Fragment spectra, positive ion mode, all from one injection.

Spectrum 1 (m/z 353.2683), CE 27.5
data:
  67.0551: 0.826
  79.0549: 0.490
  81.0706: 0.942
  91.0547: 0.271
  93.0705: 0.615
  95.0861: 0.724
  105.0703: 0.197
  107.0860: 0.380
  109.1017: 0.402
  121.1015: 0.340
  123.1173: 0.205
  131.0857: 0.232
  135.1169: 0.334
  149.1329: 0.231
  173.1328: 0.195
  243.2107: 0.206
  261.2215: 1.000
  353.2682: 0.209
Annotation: A weak lead: MG 18:3, C21H36O4, [M+H]+.
Peaks: m/z 353.2682 C21H37O4+ (precursor); m/z 261.2215 C18H29O+; m/z 243.2107 C18H27+; m/z 173.1328 C13H17+; m/z 149.1329 C11H17+; m/z 135.1169 C10H15+; m/z 131.0857 C10H11+; m/z 123.1173 C9H15+; m/z 121.1015 C9H13+; m/z 109.1017 C8H13+; m/z 107.0860 C8H11+; m/z 105.0703 C8H9+; m/z 95.0861 C7H11+; m/z 93.0705 C7H9+; m/z 91.0547 C7H7+; m/z 81.0706 C6H9+; m/z 79.0549 C6H7+; m/z 67.0551 C5H7+

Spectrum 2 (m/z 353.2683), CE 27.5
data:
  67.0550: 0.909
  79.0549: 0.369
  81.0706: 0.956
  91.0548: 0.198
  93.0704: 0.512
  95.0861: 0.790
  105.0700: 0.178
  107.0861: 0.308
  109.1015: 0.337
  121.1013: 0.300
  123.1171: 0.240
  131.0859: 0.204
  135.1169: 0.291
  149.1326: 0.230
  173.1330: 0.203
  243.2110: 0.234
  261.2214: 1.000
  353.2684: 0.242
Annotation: A weak lead: MG 18:3, C21H36O4, [M+H]+.
Peaks: m/z 353.2684 C21H37O4+ (precursor); m/z 261.2214 C18H29O+; m/z 243.2110 C18H27+; m/z 173.1330 C13H17+; m/z 149.1326 C11H17+; m/z 135.1169 C10H15+; m/z 131.0859 C10H11+; m/z 123.1171 C9H15+; m/z 121.1013 C9H13+; m/z 109.1015 C8H13+; m/z 107.0861 C8H11+; m/z 105.0700 C8H9+; m/z 95.0861 C7H11+; m/z 93.0704 C7H9+; m/z 91.0548 C7H7+; m/z 81.0706 C6H9+; m/z 79.0549 C6H7+; m/z 67.0550 C5H7+

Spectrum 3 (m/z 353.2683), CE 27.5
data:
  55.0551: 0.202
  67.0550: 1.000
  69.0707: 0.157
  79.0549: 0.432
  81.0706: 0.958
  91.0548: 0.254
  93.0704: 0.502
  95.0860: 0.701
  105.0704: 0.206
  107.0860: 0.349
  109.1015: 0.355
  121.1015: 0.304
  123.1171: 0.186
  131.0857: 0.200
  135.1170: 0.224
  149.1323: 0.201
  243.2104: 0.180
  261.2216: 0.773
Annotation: A weak lead: MG 18:3, C21H36O4, [M+H]+.
Peaks: m/z 261.2216 C18H29O+; m/z 243.2104 C18H27+; m/z 149.1323 C11H17+; m/z 135.1170 C10H15+; m/z 131.0857 C10H11+; m/z 123.1171 C9H15+; m/z 121.1015 C9H13+; m/z 109.1015 C8H13+; m/z 107.0860 C8H11+; m/z 105.0704 C8H9+; m/z 95.0860 C7H11+; m/z 93.0704 C7H9+; m/z 91.0548 C7H7+; m/z 81.0706 C6H9+; m/z 79.0549 C6H7+; m/z 69.0707 C5H9+; m/z 67.0550 C5H7+; m/z 55.0551 C4H7+

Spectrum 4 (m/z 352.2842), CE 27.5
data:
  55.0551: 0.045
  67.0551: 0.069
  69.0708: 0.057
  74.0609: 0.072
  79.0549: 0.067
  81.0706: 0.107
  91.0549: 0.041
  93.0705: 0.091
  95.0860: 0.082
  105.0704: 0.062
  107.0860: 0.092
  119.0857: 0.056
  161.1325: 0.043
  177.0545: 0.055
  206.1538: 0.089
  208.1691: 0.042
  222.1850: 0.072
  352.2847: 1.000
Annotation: Likely formula C21H37NO3 ([M+H]+, ion C21H38NO3+).
Peaks: m/z 352.2847 C21H38NO3+ (precursor); m/z 222.1850 C14H24NO+; m/z 208.1691 C13H22NO+; m/z 206.1538 C13H20NO+; m/z 161.1325 C12H17+; m/z 119.0857 C9H11+; m/z 107.0860 C8H11+; m/z 105.0704 C8H9+; m/z 95.0860 C7H11+; m/z 93.0705 C7H9+; m/z 91.0549 C7H7+; m/z 81.0706 C6H9+; m/z 79.0549 C6H7+; m/z 74.0609 C3H8NO+; m/z 69.0708 C5H9+; m/z 67.0551 C5H7+; m/z 55.0551 C4H7+

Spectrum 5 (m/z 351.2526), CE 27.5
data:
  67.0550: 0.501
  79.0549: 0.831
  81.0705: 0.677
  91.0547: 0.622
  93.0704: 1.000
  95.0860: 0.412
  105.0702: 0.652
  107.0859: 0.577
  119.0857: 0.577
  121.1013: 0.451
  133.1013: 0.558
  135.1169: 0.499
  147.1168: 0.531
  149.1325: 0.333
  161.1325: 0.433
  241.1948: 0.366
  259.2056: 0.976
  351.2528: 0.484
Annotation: Likely formula C21H34O4 ([M+H]+, ion C21H35O4+).
Peaks: m/z 351.2528 C21H35O4+ (precursor); m/z 259.2056 C18H27O+; m/z 241.1948 C18H25+; m/z 161.1325 C12H17+; m/z 149.1325 C11H17+; m/z 147.1168 C11H15+; m/z 135.1169 C10H15+; m/z 133.1013 C10H13+; m/z 121.1013 C9H13+; m/z 119.0857 C9H11+; m/z 107.0859 C8H11+; m/z 105.0702 C8H9+; m/z 95.0860 C7H11+; m/z 93.0704 C7H9+; m/z 91.0547 C7H7+; m/z 81.0705 C6H9+; m/z 79.0549 C6H7+; m/z 67.0550 C5H7+

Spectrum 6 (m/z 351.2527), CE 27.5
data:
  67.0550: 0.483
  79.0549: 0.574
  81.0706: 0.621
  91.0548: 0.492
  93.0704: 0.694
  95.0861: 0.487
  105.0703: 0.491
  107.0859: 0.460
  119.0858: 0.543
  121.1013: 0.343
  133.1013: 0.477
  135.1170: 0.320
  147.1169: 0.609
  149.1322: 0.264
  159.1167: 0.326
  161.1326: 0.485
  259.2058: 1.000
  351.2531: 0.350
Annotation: Likely formula C21H34O4 ([M+H]+, ion C21H35O4+).
Peaks: m/z 351.2531 C21H35O4+ (precursor); m/z 259.2058 C18H27O+; m/z 161.1326 C12H17+; m/z 159.1167 C12H15+; m/z 149.1322 C11H17+; m/z 147.1169 C11H15+; m/z 135.1170 C10H15+; m/z 133.1013 C10H13+; m/z 121.1013 C9H13+; m/z 119.0858 C9H11+; m/z 107.0859 C8H11+; m/z 105.0703 C8H9+; m/z 95.0861 C7H11+; m/z 93.0704 C7H9+; m/z 91.0548 C7H7+; m/z 81.0706 C6H9+; m/z 79.0549 C6H7+; m/z 67.0550 C5H7+

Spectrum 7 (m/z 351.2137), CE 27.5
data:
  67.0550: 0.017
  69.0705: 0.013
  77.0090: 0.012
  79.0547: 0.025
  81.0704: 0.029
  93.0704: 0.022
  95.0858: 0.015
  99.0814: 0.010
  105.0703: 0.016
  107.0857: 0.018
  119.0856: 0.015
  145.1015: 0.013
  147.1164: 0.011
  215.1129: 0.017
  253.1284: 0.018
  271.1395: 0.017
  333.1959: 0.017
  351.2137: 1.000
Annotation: Low-mass fragments fit 147.1164 C11H15+, 145.1015 C11H13+, 119.0856 C9H11+, 107.0857 C8H11+, 105.0703 C8H9+, 95.0858 C7H11+, 93.0704 C7H9+, 81.0704 C6H9+, 79.0547 C6H7+.

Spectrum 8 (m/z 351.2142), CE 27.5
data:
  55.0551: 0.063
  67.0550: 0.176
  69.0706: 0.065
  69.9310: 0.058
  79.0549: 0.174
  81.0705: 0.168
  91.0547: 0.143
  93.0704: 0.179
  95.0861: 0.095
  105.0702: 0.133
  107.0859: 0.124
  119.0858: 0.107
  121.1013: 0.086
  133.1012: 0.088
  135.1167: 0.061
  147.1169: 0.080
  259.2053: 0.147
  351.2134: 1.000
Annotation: Ion formula probably C18H32NaO5+. The call may need more than this one scan.
Peaks: m/z 351.2134 C18H32NaO5+ (precursor); m/z 259.2053 C18H27O+; m/z 147.1169 C11H15+; m/z 135.1167 C10H15+; m/z 133.1012 C10H13+; m/z 121.1013 C9H13+; m/z 119.0858 C9H11+; m/z 107.0859 C8H11+; m/z 105.0702 C8H9+; m/z 95.0861 C7H11+; m/z 93.0704 C7H9+; m/z 91.0547 C7H7+; m/z 81.0705 C6H9+; m/z 79.0549 C6H7+; m/z 69.0706 C5H9+; m/z 67.0550 C5H7+; m/z 55.0551 C4H7+

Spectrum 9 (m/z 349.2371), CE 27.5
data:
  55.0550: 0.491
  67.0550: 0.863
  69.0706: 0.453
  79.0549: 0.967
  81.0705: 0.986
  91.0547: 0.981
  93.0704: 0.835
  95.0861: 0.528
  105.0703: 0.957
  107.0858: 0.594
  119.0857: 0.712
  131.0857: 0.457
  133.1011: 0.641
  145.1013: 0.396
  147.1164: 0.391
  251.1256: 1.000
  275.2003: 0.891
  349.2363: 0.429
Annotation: Composition C21H33O4+; not identified further.
Peaks: m/z 349.2363 C21H33O4+ (precursor); m/z 275.2003 C18H27O2+; m/z 147.1164 C11H15+; m/z 145.1013 C11H13+; m/z 133.1011 C10H13+; m/z 131.0857 C10H11+; m/z 119.0857 C9H11+; m/z 107.0858 C8H11+; m/z 105.0703 C8H9+; m/z 95.0861 C7H11+; m/z 93.0704 C7H9+; m/z 91.0547 C7H7+; m/z 81.0705 C6H9+; m/z 79.0549 C6H7+; m/z 69.0706 C5H9+; m/z 67.0550 C5H7+; m/z 55.0550 C4H7+
Chance of each structure for C21H34O5 [M+H-H2O]+: CCC=CCC1C(=O)C=CC1CCCCCCCC(=O)OCC(O)CO 38%; other 62%

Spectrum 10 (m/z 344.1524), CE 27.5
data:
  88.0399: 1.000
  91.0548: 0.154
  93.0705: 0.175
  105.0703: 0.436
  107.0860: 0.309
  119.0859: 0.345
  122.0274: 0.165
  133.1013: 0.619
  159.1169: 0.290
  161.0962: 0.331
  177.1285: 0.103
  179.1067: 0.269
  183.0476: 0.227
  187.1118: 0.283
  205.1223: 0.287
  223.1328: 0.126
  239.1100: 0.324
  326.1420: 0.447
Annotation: Ion formula probably C16H26NO5S+.
Peaks: m/z 326.1420 C16H24NO4S+; m/z 239.1100 C13H19O2S+; m/z 223.1328 C13H19O3+; m/z 205.1223 C13H17O2+; m/z 187.1118 C13H15O+; m/z 183.0476 C9H11O2S+; m/z 179.1067 C11H15O2+; m/z 177.1285 C12H17O+; m/z 161.0962 C11H13O+; m/z 159.1169 C12H15+; m/z 133.1013 C10H13+; m/z 122.0274 C3H8NO2S+; m/z 119.0859 C9H11+; m/z 107.0860 C8H11+; m/z 105.0703 C8H9+; m/z 93.0705 C7H9+; m/z 91.0548 C7H7+; m/z 88.0399 C3H6NO2+

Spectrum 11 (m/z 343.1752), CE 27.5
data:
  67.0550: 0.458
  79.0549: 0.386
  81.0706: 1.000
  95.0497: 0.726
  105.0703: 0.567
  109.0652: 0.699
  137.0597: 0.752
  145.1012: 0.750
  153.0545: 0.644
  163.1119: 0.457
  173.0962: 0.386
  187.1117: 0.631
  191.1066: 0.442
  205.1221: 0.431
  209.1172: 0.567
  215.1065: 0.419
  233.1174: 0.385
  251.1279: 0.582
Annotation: Likely formula C17H26O7 ([M+H]+, ion C17H27O7+).
Peaks: m/z 251.1279 C14H19O4+; m/z 233.1174 C14H17O3+; m/z 215.1065 C14H15O2+; m/z 209.1172 C12H17O3+; m/z 205.1221 C13H17O2+; m/z 191.1066 C12H15O2+; m/z 187.1117 C13H15O+; m/z 173.0962 C12H13O+; m/z 163.1119 C11H15O+; m/z 153.0545 C8H9O3+; m/z 145.1012 C11H13+; m/z 137.0597 C8H9O2+; m/z 109.0652 C7H9O+; m/z 105.0703 C8H9+; m/z 95.0497 C6H7O+; m/z 81.0706 C6H9+; m/z 79.0549 C6H7+; m/z 67.0550 C5H7+

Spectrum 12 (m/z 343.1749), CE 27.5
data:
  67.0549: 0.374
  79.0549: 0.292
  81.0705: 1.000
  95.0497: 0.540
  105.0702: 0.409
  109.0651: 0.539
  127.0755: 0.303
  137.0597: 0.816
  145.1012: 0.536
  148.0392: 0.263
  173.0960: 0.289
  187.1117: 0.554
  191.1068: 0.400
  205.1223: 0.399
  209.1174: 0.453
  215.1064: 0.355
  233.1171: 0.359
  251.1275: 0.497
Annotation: Likely formula C17H26O7 ([M+H]+, ion C17H27O7+).
Peaks: m/z 251.1275 C14H19O4+; m/z 233.1171 C14H17O3+; m/z 215.1064 C14H15O2+; m/z 209.1174 C12H17O3+; m/z 205.1223 C13H17O2+; m/z 191.1068 C12H15O2+; m/z 187.1117 C13H15O+; m/z 173.0960 C12H13O+; m/z 145.1012 C11H13+; m/z 137.0597 C8H9O2+; m/z 127.0755 C7H11O2+; m/z 109.0651 C7H9O+; m/z 105.0702 C8H9+; m/z 95.0497 C6H7O+; m/z 81.0705 C6H9+; m/z 79.0549 C6H7+; m/z 67.0549 C5H7+

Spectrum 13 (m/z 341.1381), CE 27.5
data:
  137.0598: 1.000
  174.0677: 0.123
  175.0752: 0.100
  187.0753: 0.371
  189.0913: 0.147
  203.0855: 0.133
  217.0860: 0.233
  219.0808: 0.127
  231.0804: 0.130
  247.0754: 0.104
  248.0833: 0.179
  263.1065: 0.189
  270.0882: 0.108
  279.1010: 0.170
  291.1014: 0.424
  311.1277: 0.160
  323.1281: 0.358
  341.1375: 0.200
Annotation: [M+H-H2O]+ of C20H22O6, probably pinoresinol, COc1cc(C2OCC3C(c4ccc(O)c(OC)c4)OCC23)ccc1O.
Peaks: m/z 341.1375 C20H21O5+ (precursor); m/z 323.1281 C20H19O4+; m/z 311.1277 C19H19O4+; m/z 291.1014 C19H15O3+; m/z 279.1010 C18H15O3+; m/z 270.0882 C16H14O4+•; m/z 263.1065 C18H15O2+; m/z 248.0833 C17H12O2+•; m/z 247.0754 C17H11O2+; m/z 231.0804 C17H11O+; m/z 219.0808 C16H11O+; m/z 217.0860 C13H13O3+; m/z 203.0855 C16H11+; m/z 189.0913 C12H13O2+; m/z 187.0753 C12H11O2+; m/z 175.0752 C11H11O2+; m/z 174.0677 C11H10O2+•; m/z 137.0598 C8H9O2+
Chance of each structure for C20H22O6 [M+H-H2O]+: pinoresinol, COc1cc(C2OCC3C(c4ccc(O)c(OC)c4)OCC23)ccc1O 71%; COc1cc(C2c3cc(O)c(OC)cc3CC3C(O)OCC23)ccc1O 8%; COc1cc(C2c3cc(O)c(OC)cc3C(O)C3COCC23)ccc1O 7%; other 14%

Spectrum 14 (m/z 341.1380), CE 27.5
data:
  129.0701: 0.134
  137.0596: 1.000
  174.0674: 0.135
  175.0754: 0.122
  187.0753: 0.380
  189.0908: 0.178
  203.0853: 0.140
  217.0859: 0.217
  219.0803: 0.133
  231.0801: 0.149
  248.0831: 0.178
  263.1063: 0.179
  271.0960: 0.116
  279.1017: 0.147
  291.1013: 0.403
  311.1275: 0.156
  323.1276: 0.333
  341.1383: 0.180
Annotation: [M+H-H2O]+ of C20H22O6, probably pinoresinol, COc1cc(C2OCC3C(c4ccc(O)c(OC)c4)OCC23)ccc1O.
Peaks: m/z 341.1383 C20H21O5+ (precursor); m/z 323.1276 C20H19O4+; m/z 311.1275 C19H19O4+; m/z 291.1013 C19H15O3+; m/z 279.1017 C18H15O3+; m/z 271.0960 C16H15O4+; m/z 263.1063 C18H15O2+; m/z 248.0831 C17H12O2+•; m/z 231.0801 C17H11O+; m/z 219.0803 C16H11O+; m/z 217.0859 C13H13O3+; m/z 203.0853 C16H11+; m/z 189.0908 C12H13O2+; m/z 187.0753 C12H11O2+; m/z 175.0754 C11H11O2+; m/z 174.0674 C11H10O2+•; m/z 137.0596 C8H9O2+; m/z 129.0701 C10H9+
Chance of each structure for C20H22O6 [M+H-H2O]+: pinoresinol, COc1cc(C2OCC3C(c4ccc(O)c(OC)c4)OCC23)ccc1O 71%; COc1cc(C2c3cc(O)c(OC)cc3CC3C(O)OCC23)ccc1O 8%; COc1cc(C2c3cc(O)c(OC)cc3C(O)C3COCC23)ccc1O 7%; other 14%

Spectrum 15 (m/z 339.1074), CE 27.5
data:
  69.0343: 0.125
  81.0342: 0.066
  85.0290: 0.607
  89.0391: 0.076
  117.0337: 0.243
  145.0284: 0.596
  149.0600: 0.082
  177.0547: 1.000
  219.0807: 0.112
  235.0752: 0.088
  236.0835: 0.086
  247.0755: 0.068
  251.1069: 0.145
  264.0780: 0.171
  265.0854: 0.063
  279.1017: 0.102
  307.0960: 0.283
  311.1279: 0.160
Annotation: Tentatively Feruloyl Hexoside, COc1cc(C=CC(=O)OC2OC(CO)C(O)C(O)C2O)ccc1O or a related isomer (C16H20O9, [M+H-H2O]+).
Peaks: m/z 177.0547 C10H9O3+; m/z 149.0600 C9H9O2+; m/z 145.0284 C9H5O2+; m/z 117.0337 C8H5O+; m/z 89.0391 C7H5+; m/z 85.0290 C4H5O2+; m/z 81.0342 C5H5O+; m/z 69.0343 C4H5O+

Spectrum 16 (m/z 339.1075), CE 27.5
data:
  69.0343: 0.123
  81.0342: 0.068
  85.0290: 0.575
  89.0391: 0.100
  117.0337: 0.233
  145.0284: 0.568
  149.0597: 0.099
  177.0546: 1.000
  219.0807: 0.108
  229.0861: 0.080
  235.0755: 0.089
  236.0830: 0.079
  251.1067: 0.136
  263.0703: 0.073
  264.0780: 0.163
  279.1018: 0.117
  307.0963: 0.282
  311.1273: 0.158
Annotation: Tentatively Feruloyl Hexoside, COc1cc(C=CC(=O)OC2OC(CO)C(O)C(O)C2O)ccc1O or a related isomer (C16H20O9, [M+H-H2O]+).
Peaks: m/z 229.0861 C14H13O3+; m/z 177.0546 C10H9O3+; m/z 149.0597 C9H9O2+; m/z 145.0284 C9H5O2+; m/z 117.0337 C8H5O+; m/z 89.0391 C7H5+; m/z 85.0290 C4H5O2+; m/z 81.0342 C5H5O+; m/z 69.0343 C4H5O+

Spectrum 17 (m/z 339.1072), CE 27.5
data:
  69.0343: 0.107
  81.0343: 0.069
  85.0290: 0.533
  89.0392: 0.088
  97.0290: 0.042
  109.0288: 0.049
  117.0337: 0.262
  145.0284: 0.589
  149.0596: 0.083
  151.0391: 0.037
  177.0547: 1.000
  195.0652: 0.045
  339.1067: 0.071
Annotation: Tentatively HY-N2723, COc1cc(C=CC(=O)OCC2OC(O)C(O)C(O)C2O)ccc1O or a related isomer (C16H20O9, [M+H-H2O]+). Class: Cinnamic acids and derivatives.
Peaks: m/z 339.1067 C16H19O8+ (precursor); m/z 195.0652 C10H11O4+; m/z 177.0547 C10H9O3+; m/z 149.0596 C9H9O2+; m/z 145.0284 C9H5O2+; m/z 117.0337 C8H5O+; m/z 109.0288 C6H5O2+; m/z 97.0290 C5H5O2+; m/z 89.0392 C7H5+; m/z 85.0290 C4H5O2+; m/z 81.0343 C5H5O+; m/z 69.0343 C4H5O+
Chance of each structure for C16H20O9 [M+H-H2O]+: HY-N2723, COc1cc(C=CC(=O)OCC2OC(O)C(O)C(O)C2O)ccc1O 19%; Feruloyl Hexoside, COc1cc(C=CC(=O)OC2OC(CO)C(O)C(O)C2O)ccc1O 14%; other 67%

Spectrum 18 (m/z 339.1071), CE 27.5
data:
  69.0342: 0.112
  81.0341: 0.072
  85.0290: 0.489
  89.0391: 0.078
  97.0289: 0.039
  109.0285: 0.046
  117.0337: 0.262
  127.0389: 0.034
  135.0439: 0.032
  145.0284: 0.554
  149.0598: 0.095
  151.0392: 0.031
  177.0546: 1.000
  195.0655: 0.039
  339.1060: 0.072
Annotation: Tentatively HY-N2723, COc1cc(C=CC(=O)OCC2OC(O)C(O)C(O)C2O)ccc1O or a related isomer (C16H20O9, [M+H-H2O]+). Class: Cinnamic acids and derivatives.
Peaks: m/z 339.1060 C16H19O8+ (precursor); m/z 177.0546 C10H9O3+; m/z 149.0598 C9H9O2+; m/z 145.0284 C9H5O2+; m/z 117.0337 C8H5O+; m/z 109.0285 C6H5O2+; m/z 89.0391 C7H5+; m/z 85.0290 C4H5O2+; m/z 81.0341 C5H5O+; m/z 69.0342 C4H5O+
Chance of each structure for C16H20O9 [M+H-H2O]+: HY-N2723, COc1cc(C=CC(=O)OCC2OC(O)C(O)C(O)C2O)ccc1O 19%; Feruloyl Hexoside, COc1cc(C=CC(=O)OC2OC(CO)C(O)C(O)C2O)ccc1O 14%; other 67%

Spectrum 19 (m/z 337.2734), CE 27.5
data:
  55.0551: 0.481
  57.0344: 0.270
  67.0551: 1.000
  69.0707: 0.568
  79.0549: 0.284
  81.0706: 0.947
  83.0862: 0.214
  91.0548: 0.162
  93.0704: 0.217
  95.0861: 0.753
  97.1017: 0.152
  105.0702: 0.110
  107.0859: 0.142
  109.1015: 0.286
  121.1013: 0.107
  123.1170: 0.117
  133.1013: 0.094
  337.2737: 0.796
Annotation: Probably MG 18:2, C21H38O4, as [M+H-H2O]+.
Peaks: m/z 337.2737 C21H37O3+ (precursor); m/z 133.1013 C10H13+; m/z 123.1170 C9H15+; m/z 121.1013 C9H13+; m/z 109.1015 C8H13+; m/z 107.0859 C8H11+; m/z 105.0702 C8H9+; m/z 97.1017 C7H13+; m/z 95.0861 C7H11+; m/z 93.0704 C7H9+; m/z 91.0548 C7H7+; m/z 83.0862 C6H11+; m/z 81.0706 C6H9+; m/z 79.0549 C6H7+; m/z 69.0707 C5H9+; m/z 67.0551 C5H7+; m/z 57.0344 C3H5O+; m/z 55.0551 C4H7+

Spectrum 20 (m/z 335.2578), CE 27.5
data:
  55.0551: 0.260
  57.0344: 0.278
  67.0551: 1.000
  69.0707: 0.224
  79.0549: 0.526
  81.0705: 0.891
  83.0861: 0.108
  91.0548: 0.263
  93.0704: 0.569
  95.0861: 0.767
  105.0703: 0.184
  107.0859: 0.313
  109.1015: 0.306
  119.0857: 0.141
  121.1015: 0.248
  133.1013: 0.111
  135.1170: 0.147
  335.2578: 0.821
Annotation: A weak lead: MG 18:3, C21H36O4, [M+H-H2O]+.
Peaks: m/z 335.2578 C21H35O3+ (precursor); m/z 135.1170 C10H15+; m/z 133.1013 C10H13+; m/z 121.1015 C9H13+; m/z 119.0857 C9H11+; m/z 109.1015 C8H13+; m/z 107.0859 C8H11+; m/z 105.0703 C8H9+; m/z 95.0861 C7H11+; m/z 93.0704 C7H9+; m/z 91.0548 C7H7+; m/z 83.0861 C6H11+; m/z 81.0705 C6H9+; m/z 79.0549 C6H7+; m/z 69.0707 C5H9+; m/z 67.0551 C5H7+; m/z 57.0344 C3H5O+; m/z 55.0551 C4H7+

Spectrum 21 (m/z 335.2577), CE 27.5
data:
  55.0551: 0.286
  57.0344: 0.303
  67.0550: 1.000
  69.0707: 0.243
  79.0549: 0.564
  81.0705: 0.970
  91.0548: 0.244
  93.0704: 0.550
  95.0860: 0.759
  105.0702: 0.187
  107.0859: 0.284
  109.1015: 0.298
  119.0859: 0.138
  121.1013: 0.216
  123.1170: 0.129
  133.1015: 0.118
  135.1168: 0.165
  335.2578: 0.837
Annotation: A weak lead: MG 18:3, C21H36O4, [M+H-H2O]+.
Peaks: m/z 335.2578 C21H35O3+ (precursor); m/z 135.1168 C10H15+; m/z 133.1015 C10H13+; m/z 123.1170 C9H15+; m/z 121.1013 C9H13+; m/z 119.0859 C9H11+; m/z 109.1015 C8H13+; m/z 107.0859 C8H11+; m/z 105.0702 C8H9+; m/z 95.0860 C7H11+; m/z 93.0704 C7H9+; m/z 91.0548 C7H7+; m/z 81.0705 C6H9+; m/z 79.0549 C6H7+; m/z 69.0707 C5H9+; m/z 67.0550 C5H7+; m/z 57.0344 C3H5O+; m/z 55.0551 C4H7+

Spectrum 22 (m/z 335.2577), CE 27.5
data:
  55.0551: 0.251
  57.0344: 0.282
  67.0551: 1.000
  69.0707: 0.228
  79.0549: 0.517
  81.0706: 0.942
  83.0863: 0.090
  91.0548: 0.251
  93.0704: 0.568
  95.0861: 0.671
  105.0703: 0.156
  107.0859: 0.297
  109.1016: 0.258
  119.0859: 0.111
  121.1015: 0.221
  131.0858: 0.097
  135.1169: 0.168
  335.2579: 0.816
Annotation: A weak lead: MG 18:3, C21H36O4, [M+H-H2O]+.
Peaks: m/z 335.2579 C21H35O3+ (precursor); m/z 135.1169 C10H15+; m/z 131.0858 C10H11+; m/z 121.1015 C9H13+; m/z 119.0859 C9H11+; m/z 109.1016 C8H13+; m/z 107.0859 C8H11+; m/z 105.0703 C8H9+; m/z 95.0861 C7H11+; m/z 93.0704 C7H9+; m/z 91.0548 C7H7+; m/z 83.0863 C6H11+; m/z 81.0706 C6H9+; m/z 79.0549 C6H7+; m/z 69.0707 C5H9+; m/z 67.0551 C5H7+; m/z 57.0344 C3H5O+; m/z 55.0551 C4H7+

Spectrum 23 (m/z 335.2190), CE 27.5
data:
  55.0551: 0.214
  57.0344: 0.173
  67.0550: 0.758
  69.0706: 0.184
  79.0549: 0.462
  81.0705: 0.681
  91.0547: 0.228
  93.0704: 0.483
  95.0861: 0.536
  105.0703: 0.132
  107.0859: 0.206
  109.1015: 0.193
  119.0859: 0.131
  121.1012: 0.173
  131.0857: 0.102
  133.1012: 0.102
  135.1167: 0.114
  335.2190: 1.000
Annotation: Likely formula C18H32O4 ([M+Na]+, ion C18H32NaO4+).
Peaks: m/z 335.2190 C18H32NaO4+ (precursor); m/z 135.1167 C10H15+; m/z 133.1012 C10H13+; m/z 131.0857 C10H11+; m/z 121.1012 C9H13+; m/z 119.0859 C9H11+; m/z 109.1015 C8H13+; m/z 107.0859 C8H11+; m/z 105.0703 C8H9+; m/z 95.0861 C7H11+; m/z 93.0704 C7H9+; m/z 91.0547 C7H7+; m/z 81.0705 C6H9+; m/z 79.0549 C6H7+; m/z 69.0706 C5H9+; m/z 67.0550 C5H7+; m/z 57.0344 C3H5O+; m/z 55.0551 C4H7+

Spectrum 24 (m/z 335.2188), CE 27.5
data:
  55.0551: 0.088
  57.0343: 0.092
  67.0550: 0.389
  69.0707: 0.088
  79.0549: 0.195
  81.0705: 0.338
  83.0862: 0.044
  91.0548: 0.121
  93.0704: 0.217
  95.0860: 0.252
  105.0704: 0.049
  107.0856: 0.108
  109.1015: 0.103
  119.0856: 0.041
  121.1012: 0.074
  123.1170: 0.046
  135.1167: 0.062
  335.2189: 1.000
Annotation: Likely formula C18H32O4 ([M+Na]+, ion C18H32NaO4+).
Peaks: m/z 335.2189 C18H32NaO4+ (precursor); m/z 135.1167 C10H15+; m/z 123.1170 C9H15+; m/z 121.1012 C9H13+; m/z 119.0856 C9H11+; m/z 109.1015 C8H13+; m/z 107.0856 C8H11+; m/z 105.0704 C8H9+; m/z 95.0860 C7H11+; m/z 93.0704 C7H9+; m/z 91.0548 C7H7+; m/z 83.0862 C6H11+; m/z 81.0705 C6H9+; m/z 79.0549 C6H7+; m/z 69.0707 C5H9+; m/z 67.0550 C5H7+; m/z 57.0343 C3H5O+; m/z 55.0551 C4H7+

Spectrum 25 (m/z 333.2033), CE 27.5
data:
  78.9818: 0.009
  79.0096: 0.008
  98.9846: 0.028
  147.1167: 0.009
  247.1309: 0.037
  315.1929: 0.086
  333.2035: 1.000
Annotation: Ion formula probably C18H30NaO4+.
Peaks: m/z 333.2035 C18H30NaO4+ (precursor); m/z 315.1929 C18H28NaO3+; m/z 247.1309 C13H20NaO3+; m/z 147.1167 C11H15+

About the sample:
Organism listed for the study: Sesbania cannabina
Instrument: Q Exactive
Dataset: Reference metabolome of Sesbania cannabina, several tissues, redundant spectra removed
